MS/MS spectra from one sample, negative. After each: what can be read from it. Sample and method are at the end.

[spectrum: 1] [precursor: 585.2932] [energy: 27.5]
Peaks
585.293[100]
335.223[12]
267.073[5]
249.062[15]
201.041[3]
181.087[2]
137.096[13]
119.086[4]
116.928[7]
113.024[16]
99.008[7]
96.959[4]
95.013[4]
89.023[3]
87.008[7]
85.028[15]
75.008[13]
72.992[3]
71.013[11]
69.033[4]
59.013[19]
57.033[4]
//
Formula candidates: C30H41N4O8- (81% of fragment height). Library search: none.

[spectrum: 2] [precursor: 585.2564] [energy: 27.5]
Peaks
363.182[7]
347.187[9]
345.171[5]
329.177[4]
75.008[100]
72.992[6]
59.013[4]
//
Formula candidates: C29H37N4O9- (88% of fragment height). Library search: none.

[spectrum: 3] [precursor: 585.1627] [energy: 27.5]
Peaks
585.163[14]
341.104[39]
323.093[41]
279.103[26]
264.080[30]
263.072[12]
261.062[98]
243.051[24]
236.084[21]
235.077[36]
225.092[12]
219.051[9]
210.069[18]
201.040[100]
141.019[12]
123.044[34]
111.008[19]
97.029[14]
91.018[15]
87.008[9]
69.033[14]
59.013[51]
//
Formula candidates: C30H25N4O9- (100% of fragment height). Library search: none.

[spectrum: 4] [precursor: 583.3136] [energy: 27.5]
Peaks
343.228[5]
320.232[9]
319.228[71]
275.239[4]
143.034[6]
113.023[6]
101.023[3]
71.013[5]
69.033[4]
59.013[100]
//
Best ion formula, uncertain: C31H43N4O7-. Estimated probability 0.51.
Assigned peaks: m/z 319.228 C20H31O3-; m/z 343.228 C22H31O3-

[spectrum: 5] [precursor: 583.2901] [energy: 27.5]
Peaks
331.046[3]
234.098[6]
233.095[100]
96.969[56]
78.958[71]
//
[M-H]- of C27H45N4O8P; a weak lead is Fosgonimeton, CCCCCC(=O)NC(Cc1ccc(OP(=O)(O)O)cc1)C(=O)NC(C(=O)NCCCCCC(N)=O)C(C)CC or something close to it.

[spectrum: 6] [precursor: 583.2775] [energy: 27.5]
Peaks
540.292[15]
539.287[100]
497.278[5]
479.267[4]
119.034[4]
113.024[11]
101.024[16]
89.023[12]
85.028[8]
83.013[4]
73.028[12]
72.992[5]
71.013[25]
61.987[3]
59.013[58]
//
Losses from the precursor: CO2 to 539.287. Formula candidates: C30H39N4O8- (83% of fragment height). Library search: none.

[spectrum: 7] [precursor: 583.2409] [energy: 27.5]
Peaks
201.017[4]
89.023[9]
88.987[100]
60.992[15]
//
Best ion formula, uncertain: C28H39O13-.

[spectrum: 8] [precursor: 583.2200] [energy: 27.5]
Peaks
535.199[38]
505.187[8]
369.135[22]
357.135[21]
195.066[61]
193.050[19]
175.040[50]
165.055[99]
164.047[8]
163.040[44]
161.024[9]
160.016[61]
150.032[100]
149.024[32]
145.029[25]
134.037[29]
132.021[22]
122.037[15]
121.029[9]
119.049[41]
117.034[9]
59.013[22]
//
Fragments with one fitting formula: 150.032 C6H4N3O2-. Formula candidates: C32H31N4O7- (100% of fragment height). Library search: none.

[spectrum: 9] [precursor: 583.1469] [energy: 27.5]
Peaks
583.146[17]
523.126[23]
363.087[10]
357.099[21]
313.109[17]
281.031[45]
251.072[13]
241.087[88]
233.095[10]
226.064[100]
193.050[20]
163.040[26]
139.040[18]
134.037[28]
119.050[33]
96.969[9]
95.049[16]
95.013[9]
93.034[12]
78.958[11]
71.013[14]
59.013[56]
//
Losses from the precursor: C2H4O2 to 523.126. Formula candidates: C30H23N4O9- (90% of fragment height). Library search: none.

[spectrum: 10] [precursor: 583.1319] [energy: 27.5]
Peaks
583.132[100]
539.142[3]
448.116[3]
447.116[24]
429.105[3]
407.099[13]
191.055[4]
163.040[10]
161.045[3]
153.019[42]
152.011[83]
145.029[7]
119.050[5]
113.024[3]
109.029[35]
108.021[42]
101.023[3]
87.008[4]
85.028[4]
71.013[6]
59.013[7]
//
Losses from the precursor: C6H8O6 to 407.099. Fragments with one fitting formula: 108.021 C4H2N3O-. No confident formula. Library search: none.

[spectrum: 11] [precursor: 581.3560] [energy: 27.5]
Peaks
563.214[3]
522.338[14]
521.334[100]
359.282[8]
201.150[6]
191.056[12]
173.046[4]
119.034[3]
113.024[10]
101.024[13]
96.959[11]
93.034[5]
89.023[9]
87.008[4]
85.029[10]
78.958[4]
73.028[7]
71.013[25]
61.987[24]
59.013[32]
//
Formula candidates: C29H49N4O8- (77% of fragment height). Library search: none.

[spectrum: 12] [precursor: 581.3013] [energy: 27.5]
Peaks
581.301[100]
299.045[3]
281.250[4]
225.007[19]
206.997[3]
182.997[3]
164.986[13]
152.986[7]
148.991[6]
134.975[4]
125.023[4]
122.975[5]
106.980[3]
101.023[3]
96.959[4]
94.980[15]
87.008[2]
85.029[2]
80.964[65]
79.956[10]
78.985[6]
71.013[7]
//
Best ion formula, uncertain: C27H49O11S-. The call may need more than this one scan.

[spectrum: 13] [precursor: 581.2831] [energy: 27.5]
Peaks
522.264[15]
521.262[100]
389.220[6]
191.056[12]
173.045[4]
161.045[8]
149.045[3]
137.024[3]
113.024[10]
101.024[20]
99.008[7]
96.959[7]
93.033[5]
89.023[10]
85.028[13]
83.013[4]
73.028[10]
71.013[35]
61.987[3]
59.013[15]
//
Losses from the precursor: C2H4O2 to 521.262. Formula candidates: C27H41N4O10- (88% of fragment height). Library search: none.

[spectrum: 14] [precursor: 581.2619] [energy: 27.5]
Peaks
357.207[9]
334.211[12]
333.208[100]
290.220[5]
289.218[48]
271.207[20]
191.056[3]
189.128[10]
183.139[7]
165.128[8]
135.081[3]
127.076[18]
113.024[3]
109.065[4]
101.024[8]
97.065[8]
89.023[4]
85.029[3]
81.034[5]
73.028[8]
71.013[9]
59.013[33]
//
Formula candidates: C30H37N4O8- (97% of fragment height). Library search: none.

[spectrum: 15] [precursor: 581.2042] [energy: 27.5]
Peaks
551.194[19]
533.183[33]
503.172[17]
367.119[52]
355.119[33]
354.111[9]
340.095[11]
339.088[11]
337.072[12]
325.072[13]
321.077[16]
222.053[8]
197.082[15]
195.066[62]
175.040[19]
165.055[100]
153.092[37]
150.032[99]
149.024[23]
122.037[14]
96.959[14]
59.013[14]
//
Losses from the precursor: CH2O to 551.194. Fragments with one fitting formula: 122.037 C5H4N3O-. Formula candidates: C32H29N4O7- (96% of fragment height). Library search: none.

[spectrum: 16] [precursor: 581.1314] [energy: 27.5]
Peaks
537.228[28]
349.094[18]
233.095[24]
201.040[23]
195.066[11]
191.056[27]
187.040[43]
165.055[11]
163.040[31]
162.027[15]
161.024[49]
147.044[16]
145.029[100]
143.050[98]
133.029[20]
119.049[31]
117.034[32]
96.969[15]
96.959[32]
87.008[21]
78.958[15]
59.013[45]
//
No confident formula. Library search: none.

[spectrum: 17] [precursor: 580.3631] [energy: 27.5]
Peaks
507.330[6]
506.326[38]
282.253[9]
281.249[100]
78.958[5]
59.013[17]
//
Tentatively the lipid LPC 18:1 (C26H52NO7P, [M+CH3COO]-). Estimated probability 0.58.
Assigned peaks: m/z 281.249 C18H33O2-; m/z 506.326 C25H49NO7P- (loss of C3H6O2)

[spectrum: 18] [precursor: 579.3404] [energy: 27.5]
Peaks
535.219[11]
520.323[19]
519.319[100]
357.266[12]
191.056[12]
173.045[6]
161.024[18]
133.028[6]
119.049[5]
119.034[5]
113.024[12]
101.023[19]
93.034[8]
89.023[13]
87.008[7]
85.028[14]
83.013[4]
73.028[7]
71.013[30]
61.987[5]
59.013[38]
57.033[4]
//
Losses from the precursor: C2H4O2 to 519.319. Formula candidates: C29H47N4O8- (87% of fragment height). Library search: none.

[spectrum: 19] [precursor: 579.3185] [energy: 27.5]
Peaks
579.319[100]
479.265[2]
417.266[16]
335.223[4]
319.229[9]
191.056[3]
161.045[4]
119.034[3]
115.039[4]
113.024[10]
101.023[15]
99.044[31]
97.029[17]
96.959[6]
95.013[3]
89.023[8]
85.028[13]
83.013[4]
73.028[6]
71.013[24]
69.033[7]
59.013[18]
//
Losses from the precursor: C6H10O5 to 417.266. Formula candidates: C32H43N4O6- (96% of fragment height). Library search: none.

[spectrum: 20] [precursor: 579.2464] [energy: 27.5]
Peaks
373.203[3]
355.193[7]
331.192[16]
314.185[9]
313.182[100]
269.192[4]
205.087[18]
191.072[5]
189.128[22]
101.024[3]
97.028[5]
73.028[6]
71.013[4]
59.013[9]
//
Formula candidates: C30H35N4O8- (95% of fragment height). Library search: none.

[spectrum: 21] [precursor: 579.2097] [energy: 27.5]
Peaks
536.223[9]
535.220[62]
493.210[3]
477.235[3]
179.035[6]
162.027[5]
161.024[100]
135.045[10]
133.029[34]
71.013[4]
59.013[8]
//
Losses from the precursor: CO2 to 535.220. Formula candidates: C29H31N4O9- (85% of fragment height). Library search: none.

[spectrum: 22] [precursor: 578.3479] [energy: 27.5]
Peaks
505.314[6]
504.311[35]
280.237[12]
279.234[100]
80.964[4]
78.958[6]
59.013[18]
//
Tentatively the lipid LPC 18:2 (C26H50NO7P, [M+CH3COO]-). Estimated probability 0.50.
Assigned peaks: m/z 279.234 C18H31O2-; m/z 504.311 C25H47NO7P- (loss of C3H6O2)

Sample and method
Organism listed for the study: Solidago canadensis
Acquired on: Q Exactive
Study: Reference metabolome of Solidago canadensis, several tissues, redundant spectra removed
